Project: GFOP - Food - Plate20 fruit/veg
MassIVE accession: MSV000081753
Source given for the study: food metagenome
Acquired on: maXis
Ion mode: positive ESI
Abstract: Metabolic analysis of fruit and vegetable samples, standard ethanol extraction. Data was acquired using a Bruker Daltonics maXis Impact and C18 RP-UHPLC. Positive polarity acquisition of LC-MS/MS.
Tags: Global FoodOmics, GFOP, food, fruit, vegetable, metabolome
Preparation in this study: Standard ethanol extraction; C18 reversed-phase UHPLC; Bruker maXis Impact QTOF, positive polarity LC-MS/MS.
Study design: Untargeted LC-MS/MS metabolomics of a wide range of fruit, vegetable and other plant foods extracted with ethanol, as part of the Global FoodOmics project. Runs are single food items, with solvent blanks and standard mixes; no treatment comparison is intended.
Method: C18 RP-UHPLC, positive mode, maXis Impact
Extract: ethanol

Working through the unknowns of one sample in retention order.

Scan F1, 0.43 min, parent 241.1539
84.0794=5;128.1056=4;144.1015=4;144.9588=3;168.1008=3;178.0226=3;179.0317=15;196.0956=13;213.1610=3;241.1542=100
Mass differences fit C2H7N to 196.0956. By mass alone: 84.0794 C5H10N+.

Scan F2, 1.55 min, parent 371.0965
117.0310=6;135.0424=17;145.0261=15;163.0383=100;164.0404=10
Likely formula C16H18O10 ([M+H]+, ion C16H19O10+).
Peak formulas, by exact mass: 163.0383: C9H7O3+; 145.0261: C9H5O2+; 135.0424: C8H7O2+
Ranked candidates for C16H18O10 [M+H]+: O=C(C=Cc1ccc(O)c(O)c1)OC1CC(O)(C(=O)O)C(O)C(O)C1O: 0.12; O=C(C=Cc1ccc(O)c(O)c1)OC1C(O)C(O)CC(O)(C(=O)O)C1O (in silico): 0.07; O=C(C=Cc1ccc(O)c(O)c1)OC1(O)CC(O)(C(=O)O)CC(O)C1O: 0.03; O=C(C=Cc1ccc(O)c(O)c1)OC1C(C(=O)O)OC(CO)C(O)C1O: 0.03; something else: 0.75

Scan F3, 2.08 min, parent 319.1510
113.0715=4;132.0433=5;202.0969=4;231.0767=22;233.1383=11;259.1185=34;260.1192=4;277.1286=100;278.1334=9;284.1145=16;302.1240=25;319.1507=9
Tentative composition C14H19N6O3+.
Peak formulas, by exact mass: 319.1507: C14H19N6O3+ precursor; 302.1240: C14H16N5O3+ (NH3 lost); 284.1145: C14H14N5O2+ (H2O + NH3 lost); 277.1286: C13H17N4O3+ (CH2N2 lost); 259.1185: C13H15N4O2+ (CH4N2O lost); 233.1383: C12H17N4O+ (C2H2N2O2 lost); 231.0767: C12H11N2O3+ (C2H8N4 lost); 202.0969: C11H12N3O+; 132.0433: C8H6NO+; 113.0715: C5H9N2O+

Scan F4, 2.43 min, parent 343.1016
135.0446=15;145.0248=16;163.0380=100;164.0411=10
Likely Caffeic acid hexoside, O=C(C=Cc1ccc(O)c(O)c1)OC1OC(CO)C(O)C(O)C1O or a close isomer (C15H18O9, [M+H]+). Class: Cinnamic acids and derivatives.
Peak formulas, by exact mass: 163.0380: C9H7O3+; 135.0446: C8H7O2+
Ranked candidates for C15H18O9 [M+H]+: Caffeic acid hexoside, O=C(C=Cc1ccc(O)c(O)c1)OC1OC(CO)C(O)C(O)C1O: 0.30; Caffeic acid 3-glucoside, O=C(O)C=Cc1ccc(O)c(OC2OC(CO)C(O)C(O)C2O)c1: 0.04; something else: 0.66

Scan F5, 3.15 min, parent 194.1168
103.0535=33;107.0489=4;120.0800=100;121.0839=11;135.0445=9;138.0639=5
[M+H]+ of C11H15NO2; best candidate, uncertain: Ethyl L-phenylalanate, CCOC(=O)C(N)Cc1ccccc1. Class: Carboxylic acids and derivatives.
Peak formulas, by exact mass: 135.0445: C8H7O2+ (C3H9N lost); 120.0800: C8H10N+ (C3H6O2 lost); 107.0489: C7H7O+ (C4H9NO lost); 103.0535: C8H7+ (C3H9NO2 lost)
Ranked candidates for C11H15NO2 [M+H]+: Ethyl L-phenylalanate, CCOC(=O)C(N)Cc1ccccc1: 0.63; something else: 0.37

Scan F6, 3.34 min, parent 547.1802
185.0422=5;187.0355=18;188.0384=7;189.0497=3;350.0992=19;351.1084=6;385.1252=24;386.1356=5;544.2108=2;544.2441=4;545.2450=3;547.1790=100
[M+Na]+ of C25H32O12; a weak lead is COc1cc(C(O)C(CO)Oc2ccc(C=CCO)cc2OC2OC(CO)C(O)C(O)C2O)ccc1O or something close to it.
Peak formulas, by exact mass: 547.1790: C25H32NaO12+ precursor; 351.1084: C17H19O8+; 189.0497: C9H10NaO3+; 187.0355: C9H8NaO3+
Ranked candidates for C25H32O12 [M+Na]+: COc1cc(C(O)C(CO)Oc2ccc(C=CCO)cc2OC2OC(CO)C(O)C(O)C2O)ccc1O: 0.07; COc1cc(C(O)C(O)COc2ccc(C=COC3OC(CO)C(O)C(O)C3O)cc2OC)ccc1O: 0.05; something else: 0.88

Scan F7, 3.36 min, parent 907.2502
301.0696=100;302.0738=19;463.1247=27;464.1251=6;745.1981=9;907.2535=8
Likely formula C41H47O23 ([M]+, ion C41H47O23+). Class: Flavonoids.
Peak formulas, by exact mass: 907.2535: C41H47O23+ precursor; 301.0696: C16H13O6+
Ranked candidates for C41H47O23 [M]+: Peonidin 3-p-hydroxybenzoyl sophoroside-5-glucoside, COc1cc(-c2[o+]c3cc(O)cc(OC4OC(CO)C(O)C(O)C4O)c3cc2OC2OC(COC(=O)c3ccc(O)cc3)C(O)C(O)C2OC2OC(CO)C(O)C(O)C2O)ccc1O: 0.19; something else: 0.81

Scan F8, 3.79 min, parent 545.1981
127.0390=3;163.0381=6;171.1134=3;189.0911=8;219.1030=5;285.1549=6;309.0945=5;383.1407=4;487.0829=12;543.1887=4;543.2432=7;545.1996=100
Tentative composition C26H34NaO11+.
Peak formulas, by exact mass: 545.1996: C26H34NaO11+ precursor; 383.1407: C20H24NaO6+; 285.1549: C11H25O8+; 189.0911: C12H13O2+; 163.0381: C9H7O3+; 127.0390: C6H7O3+
Ranked candidates for C26H34O11 [M+Na]+: Isolariciresinol 9'-O-glucoside, COc1cc(C2c3cc(O)c(OC)cc3CC(CO)C2COC2OC(CO)C(O)C(O)C2O)ccc1O: 0.16; Isolariciresinol 9-O-glucoside, COc1cc(C2c3cc(O)c(OC)cc3CC(COC3OC(CO)C(O)C(O)C3O)C2CO)ccc1O: 0.03; something else: 0.81

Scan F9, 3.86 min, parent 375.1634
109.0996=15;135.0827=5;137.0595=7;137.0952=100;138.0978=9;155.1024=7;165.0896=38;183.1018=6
Tentative composition C17H27O9+.
Peak formulas, by exact mass: 183.1018: C10H15O3+; 165.0896: C10H13O2+; 137.0952: C9H13O+; 137.0595: C8H9O2+; 109.0996: C8H13+

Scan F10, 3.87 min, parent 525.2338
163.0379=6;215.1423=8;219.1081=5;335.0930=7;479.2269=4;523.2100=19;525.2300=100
Ion formula C24H38NaO11+; adduct and structure open. This ion alone may not settle the call.

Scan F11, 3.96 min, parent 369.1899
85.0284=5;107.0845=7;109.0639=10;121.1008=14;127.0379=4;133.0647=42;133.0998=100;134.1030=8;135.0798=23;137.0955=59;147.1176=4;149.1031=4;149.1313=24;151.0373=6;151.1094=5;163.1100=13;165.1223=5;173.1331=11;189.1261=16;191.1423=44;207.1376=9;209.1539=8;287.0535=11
Likely formula C19H28O7 ([M+H]+, ion C19H29O7+).
Peak formulas, by exact mass: 209.1539: C13H21O2+; 207.1376: C13H19O2+; 191.1423: C13H19O+; 189.1261: C13H17O+; 163.1100: C11H15O+; 151.1094: C10H15O+; 151.0373: C8H7O3+; 149.1313: C11H17+; 137.0955: C9H13O+; 135.0798: C9H11O+; 133.0998: C10H13+; 133.0647: C9H9O+; 127.0379: C6H7O3+; 121.1008: C9H13+; 109.0639: C7H9O+; 107.0845: C8H11+; 85.0284: C4H5O2+
Ranked candidates for C19H28O7 [M+H]+: CC1=CC(=O)CC(C)(C)C1C=CC(C)OC1OC(CO)C(O)C(O)C1=O (in silico): 0.14; something else: 0.86

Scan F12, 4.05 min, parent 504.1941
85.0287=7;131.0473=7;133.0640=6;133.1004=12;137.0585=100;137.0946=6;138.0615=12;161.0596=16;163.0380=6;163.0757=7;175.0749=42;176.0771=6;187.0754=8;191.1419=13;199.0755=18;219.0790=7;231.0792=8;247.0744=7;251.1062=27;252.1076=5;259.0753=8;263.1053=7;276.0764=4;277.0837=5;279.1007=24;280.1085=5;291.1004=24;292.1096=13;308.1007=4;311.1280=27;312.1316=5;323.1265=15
By mass alone: 133.1004 C10H13+, 85.0287 C4H5O2+.

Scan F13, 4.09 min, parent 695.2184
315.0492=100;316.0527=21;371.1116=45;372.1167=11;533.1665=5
Likely formula C32H38O17 ([M+H]+, ion C32H39O17+). Class: Flavonoids.
Peak formulas, by exact mass: 371.1116: C20H19O7+; 315.0492: C16H11O7+
Ranked candidates for C32H38O17 [M+H]+: CC(C)=CCc1c(OC2OC(CO)C(O)C(O)C2O)cc(O)c2c(=O)c(OC3OC(CO)C(O)C(O)C3O)c(-c3ccc(O)c(O)c3)oc12: 0.34; CC(C)=CCc1c(OC2OC(CO)C(O)C(O)C2O)cc2oc(-c3ccc(O)c(O)c3)c(OC3OC(CO)C(O)C(O)C3O)c(=O)c2c1O (in silico): 0.03; something else: 0.63

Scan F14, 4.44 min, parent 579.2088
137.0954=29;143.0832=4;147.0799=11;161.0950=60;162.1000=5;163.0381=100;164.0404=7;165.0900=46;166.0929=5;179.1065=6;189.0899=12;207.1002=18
Tentative composition C28H35O13+.
Peak formulas, by exact mass: 207.1002: C12H15O3+; 189.0899: C12H13O2+; 179.1065: C11H15O2+; 165.0900: C10H13O2+; 163.0381: C9H7O3+; 161.0950: C11H13O+; 147.0799: C10H11O+; 143.0832: C11H11+; 137.0954: C9H13O+

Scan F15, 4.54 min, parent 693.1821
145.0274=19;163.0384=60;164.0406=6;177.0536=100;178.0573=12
[M+H]+ of C35H32O15; a weak lead is COc1cc(C=CC(=O)OC2C(OC(=O)C=Cc3ccc(O)c(O)c3)CC(O)(C(=O)O)CC2OC(=O)C=Cc2ccc(O)c(O)c2)ccc1O or something close to it. Class: Organooxygen compounds.
Peak formulas, by exact mass: 177.0536: C10H9O3+; 163.0384: C9H7O3+; 145.0274: C9H5O2+
Ranked candidates for C35H32O15 [M+H]+: COc1cc(C=CC(=O)OC2C(OC(=O)C=Cc3ccc(O)c(O)c3)CC(O)(C(=O)O)CC2OC(=O)C=Cc2ccc(O)c(O)c2)ccc1O: 0.36; COc1cc(C=CC(=O)OC2CC(O)(C(=O)O)CC(OC(=O)C=Cc3ccc(O)c(O)c3)C2OC(=O)C=Cc2ccc(O)c(O)c2)ccc1O (in silico): 0.09; something else: 0.55

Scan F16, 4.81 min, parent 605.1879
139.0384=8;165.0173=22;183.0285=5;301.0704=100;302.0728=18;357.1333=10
Tentative composition C29H33O14+.
Peak formulas, by exact mass: 301.0704: C16H13O6+; 183.0285: C8H7O5+; 165.0173: C8H5O4+; 139.0384: C7H7O3+
Ranked candidates for C29H32O14 [M+H]+: CC(C)=CCc1c(OC2OC(COC(=O)CC(=O)O)C(O)C(O)C2O)cc(O)c2c1OC(c1ccc(O)cc1)C(O)C2=O: 0.21; something else: 0.79
